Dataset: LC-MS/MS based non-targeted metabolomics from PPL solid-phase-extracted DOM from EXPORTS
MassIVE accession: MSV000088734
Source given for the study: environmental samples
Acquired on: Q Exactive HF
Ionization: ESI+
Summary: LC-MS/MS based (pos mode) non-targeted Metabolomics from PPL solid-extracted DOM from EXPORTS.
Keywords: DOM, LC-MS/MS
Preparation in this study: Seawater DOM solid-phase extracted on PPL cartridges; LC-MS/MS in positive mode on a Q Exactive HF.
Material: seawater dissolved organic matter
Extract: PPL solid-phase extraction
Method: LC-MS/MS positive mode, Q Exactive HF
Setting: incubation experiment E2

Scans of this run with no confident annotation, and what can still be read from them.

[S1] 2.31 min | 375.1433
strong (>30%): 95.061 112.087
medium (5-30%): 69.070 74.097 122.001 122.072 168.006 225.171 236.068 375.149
Low-mass fragments fit 122.072 C6H8N3+, 112.087 C5H10N3+, 95.061 C5H7N2+, 74.097 C4H12N+, 69.070 C5H9+. No confident formula. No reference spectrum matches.

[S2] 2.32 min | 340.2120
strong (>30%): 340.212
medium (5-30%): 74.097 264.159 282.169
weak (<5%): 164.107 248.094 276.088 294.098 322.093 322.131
Ion formula probably C18H30NO5+. Estimated probability 0.76.
Assigned peaks: 340.212 = C18H30NO5+ (precursor); 264.159 = C15H22NO3+; 164.107 = C10H14NO+; 74.097 = C4H12N+

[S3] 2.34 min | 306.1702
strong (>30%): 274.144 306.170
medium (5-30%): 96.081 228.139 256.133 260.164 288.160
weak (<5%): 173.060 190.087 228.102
Ion C17H24NO4+, likely [M+H]+ of C17H23NO4; structure open. Estimated probability 0.84.
Assigned peaks: 306.170 = C17H24NO4+ (precursor); 288.160 = C17H22NO3+; 260.164 = C16H22NO2+; 228.139 = C15H18NO+; 228.102 = C14H14NO2+; 190.087 = C11H12NO2+; 173.060 = C11H9O2+; 96.081 = C6H10N+

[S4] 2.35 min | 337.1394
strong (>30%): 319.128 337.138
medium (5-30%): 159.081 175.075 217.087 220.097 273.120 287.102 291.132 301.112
Low-mass fragments fit 159.081 C11H11O+. No confident formula. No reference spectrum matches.

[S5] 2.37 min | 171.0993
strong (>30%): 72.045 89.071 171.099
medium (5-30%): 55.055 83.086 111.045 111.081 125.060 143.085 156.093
Low-mass fragments fit 125.060 C7H9O2+, 111.045 C6H7O2+. No confident formula. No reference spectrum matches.

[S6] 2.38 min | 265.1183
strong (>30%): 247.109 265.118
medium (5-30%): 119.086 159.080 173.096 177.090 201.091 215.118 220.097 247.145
Ion formula probably C13H17N2O4+. Estimated probability 0.63.
Assigned peaks: 265.118 = C13H17N2O4+ (precursor); 247.109 = C13H15N2O3+; 220.097 = C12H14NO3+; 173.096 = C12H13O+; 159.080 = C11H11O+; 119.086 = C9H11+

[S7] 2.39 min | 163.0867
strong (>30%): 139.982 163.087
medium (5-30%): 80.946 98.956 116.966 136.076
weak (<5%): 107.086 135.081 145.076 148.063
Ion formula probably C9H11N2O+. Some main peaks are unassigned, so the spectrum may be mixed.

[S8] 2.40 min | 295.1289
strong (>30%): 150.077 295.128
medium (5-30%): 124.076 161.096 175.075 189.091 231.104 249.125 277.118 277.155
Tentatively NC(=O)CCC(NC(Cc1ccccc1)C(=O)O)C(=O)O or a related isomer (C14H18N2O5, [M+H]+). Estimated probability 0.50.
Structure candidates for C14H18N2O5 [M+H]+, most likely first: NC(=O)CCC(NC(Cc1ccccc1)C(=O)O)C(=O)O, p=41%; not listed, p=59%
Assigned peaks: 295.128 = C14H19N2O5+ (precursor); 249.125 = C13H17N2O3+; 189.091 = C12H13O2+; 161.096 = C11H13O+; 150.077 = C5H12NO4+; 124.076 = C7H10NO+

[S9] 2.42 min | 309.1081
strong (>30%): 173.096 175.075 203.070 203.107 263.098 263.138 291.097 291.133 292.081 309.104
Ion formula probably C14H17N2O6+. Estimated probability 0.89.
Assigned peaks: 203.107 = C13H15O2+; 203.070 = C12H11O3+; 175.075 = C11H11O2+; 173.096 = C12H13O+

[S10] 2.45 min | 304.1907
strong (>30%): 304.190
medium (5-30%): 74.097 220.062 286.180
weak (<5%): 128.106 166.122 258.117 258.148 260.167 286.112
The ion is C18H26NO3+. A better scan would help confirm this.

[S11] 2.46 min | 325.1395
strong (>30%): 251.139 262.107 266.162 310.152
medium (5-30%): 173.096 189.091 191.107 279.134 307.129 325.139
Ion formula probably C15H21N2O6+. Estimated probability 0.59.
Assigned peaks: 325.139 = C15H21N2O6+ (precursor); 262.107 = C14H16NO4+; 251.139 = C13H19N2O3+; 191.107 = C12H15O2+; 189.091 = C12H13O2+

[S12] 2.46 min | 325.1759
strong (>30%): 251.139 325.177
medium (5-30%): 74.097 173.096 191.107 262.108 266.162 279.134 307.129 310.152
Ion formula probably C16H25N2O5+. Estimated probability 0.69.
Assigned peaks: 325.177 = C16H25N2O5+ (precursor); 279.134 = C14H19N2O4+; 266.162 = C14H22N2O3+•; 262.108 = C14H16NO4+; 251.139 = C13H19N2O3+; 191.107 = C12H15O2+; 173.096 = C12H13O+; 74.097 = C4H12N+

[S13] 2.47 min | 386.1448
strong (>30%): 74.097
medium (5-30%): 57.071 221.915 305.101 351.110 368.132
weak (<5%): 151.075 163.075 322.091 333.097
Ion formula probably C17H24NO9+. Another ion of the same compound would help confirm this. Estimated probability 0.85.
Assigned peaks: 351.110 = C17H19O8+; 163.075 = C10H11O2+; 74.097 = C4H12N+; 57.071 = C4H9+

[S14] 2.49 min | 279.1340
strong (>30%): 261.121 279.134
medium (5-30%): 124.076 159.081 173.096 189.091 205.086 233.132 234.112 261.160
Ion formula probably C14H19N2O4+. Estimated probability 0.80.
Assigned peaks: 279.134 = C14H19N2O4+ (precursor); 234.112 = C13H16NO3+; 205.086 = C12H13O3+; 189.091 = C12H13O2+; 173.096 = C12H13O+; 159.081 = C11H11O+; 124.076 = C7H10NO+

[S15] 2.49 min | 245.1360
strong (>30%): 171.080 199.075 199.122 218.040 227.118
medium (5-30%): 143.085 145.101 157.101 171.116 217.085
No confident formula. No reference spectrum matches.

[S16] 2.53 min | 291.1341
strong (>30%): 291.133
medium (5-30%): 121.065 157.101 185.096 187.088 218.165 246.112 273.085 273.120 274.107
The ion is C15H19N2O4+. A better scan would help confirm this. Estimated probability 0.92.
Assigned peaks: 291.133 = C15H19N2O4+ (precursor); 187.088 = C11H11N2O+; 157.101 = C12H13+; 121.065 = C8H9O+

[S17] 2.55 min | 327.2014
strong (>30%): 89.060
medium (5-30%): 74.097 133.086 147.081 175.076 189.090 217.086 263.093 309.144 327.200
Tentatively heptaethylene glycol, OCCOCCOCCOCCOCCOCCOCCO or a related isomer (C14H30O8, [M+H]+). Estimated probability 0.66.
Structure candidates for C14H30O8 [M+H]+, most likely first: heptaethylene glycol, OCCOCCOCCOCCOCCOCCOCCO, p=13%; not listed, p=87%
Assigned peaks: 327.200 = C14H31O8+ (precursor); 175.076 = C11H11O2+; 147.081 = C10H11O+; 133.086 = C6H13O3+; 89.060 = C4H9O2+

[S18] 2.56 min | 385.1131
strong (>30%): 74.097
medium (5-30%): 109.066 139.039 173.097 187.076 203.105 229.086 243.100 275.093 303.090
Ion formula probably C17H21O10+.

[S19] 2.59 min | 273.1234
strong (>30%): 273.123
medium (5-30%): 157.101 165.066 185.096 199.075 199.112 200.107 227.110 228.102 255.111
Ion formula probably C15H17N2O3+. Estimated probability 0.86.
Assigned peaks: 273.123 = C15H17N2O3+ (precursor); 228.102 = C14H14NO2+; 200.107 = C13H14NO+; 199.112 = C14H15O+; 199.075 = C13H11O2+; 165.066 = C8H9N2O2+; 157.101 = C12H13+

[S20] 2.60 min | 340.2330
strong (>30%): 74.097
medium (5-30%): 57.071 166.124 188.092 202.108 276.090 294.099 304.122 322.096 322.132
Low-mass fragments fit 166.124 C10H16NO+, 74.097 C4H12N+. Formula candidates: C15H34NO7+ 0.21. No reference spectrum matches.

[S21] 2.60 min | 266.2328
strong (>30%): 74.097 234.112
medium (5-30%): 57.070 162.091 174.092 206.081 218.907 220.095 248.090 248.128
Ion formula probably C13H32NO4+. This spectrum alone may not be enough to confirm it.

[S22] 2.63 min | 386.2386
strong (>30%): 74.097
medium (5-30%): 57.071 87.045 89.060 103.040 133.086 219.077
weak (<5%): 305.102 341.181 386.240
Ion formula probably C16H36NO9+. Estimated probability 0.84.
Assigned peaks: 386.240 = C16H36NO9+ (precursor); 341.181 = C14H29O9+; 133.086 = C6H13O3+; 103.040 = C4H7O3+; 89.060 = C4H9O2+; 87.045 = C4H7O2+; 57.071 = C4H9+

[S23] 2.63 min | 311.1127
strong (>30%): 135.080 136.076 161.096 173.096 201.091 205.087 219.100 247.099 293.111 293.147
Ion formula probably C15H19O7+. Estimated probability 0.60.
Assigned peaks: 205.087 = C12H13O3+; 201.091 = C13H13O2+; 173.096 = C12H13O+; 161.096 = C11H13O+; 135.080 = C9H11O+

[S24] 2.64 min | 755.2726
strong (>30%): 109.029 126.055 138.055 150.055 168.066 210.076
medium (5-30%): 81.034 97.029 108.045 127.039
Ion formula probably C30H47N2O20+. Estimated probability 0.55.
Assigned peaks: 210.076 = C10H12NO4+; 168.066 = C8H10NO3+; 150.055 = C8H8NO2+; 138.055 = C7H8NO2+; 127.039 = C6H7O3+; 126.055 = C6H8NO2+; 109.029 = C6H5O2+; 108.045 = C6H6NO+; 97.029 = C5H5O2+; 81.034 = C5H5O+

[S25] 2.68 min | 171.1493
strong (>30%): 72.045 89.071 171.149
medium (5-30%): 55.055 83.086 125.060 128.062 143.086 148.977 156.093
Ion C9H19N2O+, likely [M+H]+ of C9H18N2O; structure open. Estimated probability 0.89.
Structure candidates for C9H18N2O [M+H]+, most likely first: 3-Cyclohexyl-1,1-dimethylurea, CN(C)C(=O)NC1CCCCC1, p=24%; not listed, p=76%
Assigned peaks: 171.149 = C9H19N2O+ (precursor); 89.071 = C3H9N2O+; 83.086 = C6H11+; 72.045 = C3H6NO+; 55.055 = C4H7+

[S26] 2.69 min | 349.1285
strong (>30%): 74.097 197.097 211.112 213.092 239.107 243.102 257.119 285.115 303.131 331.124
Ion C18H21O7+, likely [M+H]+ of C18H20O7; structure open. Estimated probability 0.87.
Assigned peaks: 243.102 = C15H15O3+; 239.107 = C16H15O2+; 213.092 = C14H13O2+; 211.112 = C15H15O+; 197.097 = C14H13O+

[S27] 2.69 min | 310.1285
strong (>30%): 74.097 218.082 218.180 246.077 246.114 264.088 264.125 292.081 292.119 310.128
Ion C15H20NO6+, likely [M+H]+ of C15H19NO6; structure open. Estimated probability 0.84.
Assigned peaks: 310.128 = C15H20NO6+ (precursor); 292.119 = C15H18NO5+; 264.125 = C14H18NO4+; 264.088 = C13H14NO5+; 246.114 = C14H16NO3+; 246.077 = C13H12NO4+; 218.082 = C12H12NO3+; 74.097 = C4H12N+

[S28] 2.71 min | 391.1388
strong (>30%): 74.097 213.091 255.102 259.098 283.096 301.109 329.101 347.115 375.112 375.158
Ion C20H23O8+, likely [M+H]+ of C20H22O8; structure open.

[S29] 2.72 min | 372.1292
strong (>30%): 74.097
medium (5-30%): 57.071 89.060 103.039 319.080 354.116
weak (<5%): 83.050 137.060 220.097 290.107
The ion is C16H22NO9+. A better scan would help confirm this. Estimated probability 0.92.
Assigned peaks: 220.097 = C12H14NO3+; 137.060 = C8H9O2+; 103.039 = C4H7O3+; 89.060 = C4H9O2+; 83.050 = C5H7O+; 57.071 = C4H9+

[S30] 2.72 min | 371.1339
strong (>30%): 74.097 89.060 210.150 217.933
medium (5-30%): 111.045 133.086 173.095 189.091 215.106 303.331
Ion formula probably C17H23O9+. Estimated probability 0.83.
Assigned peaks: 189.091 = C12H13O2+; 133.086 = C6H13O3+; 111.045 = C6H7O2+; 89.060 = C4H9O2+

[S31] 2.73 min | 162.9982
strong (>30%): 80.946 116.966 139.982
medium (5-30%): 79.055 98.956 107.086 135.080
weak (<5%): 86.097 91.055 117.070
Reads as inorganic or metal-containing ion. A better scan would help confirm this. Estimated probability 0.78.

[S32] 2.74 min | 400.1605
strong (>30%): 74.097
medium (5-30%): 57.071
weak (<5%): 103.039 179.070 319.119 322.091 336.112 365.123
Ion formula probably C18H26NO9+. Estimated probability 0.73.
Assigned peaks: 103.039 = C4H7O3+; 74.097 = C4H12N+; 57.071 = C4H9+

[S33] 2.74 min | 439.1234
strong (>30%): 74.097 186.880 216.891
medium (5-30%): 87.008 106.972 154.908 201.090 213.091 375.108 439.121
Low-mass fragments fit 87.008 C3H3O3+, 74.097 C4H12N+. No confident formula. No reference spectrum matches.

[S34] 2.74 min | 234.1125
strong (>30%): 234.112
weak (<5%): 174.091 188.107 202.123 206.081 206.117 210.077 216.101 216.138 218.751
The ion is C13H16NO3+. A better scan would help confirm this.
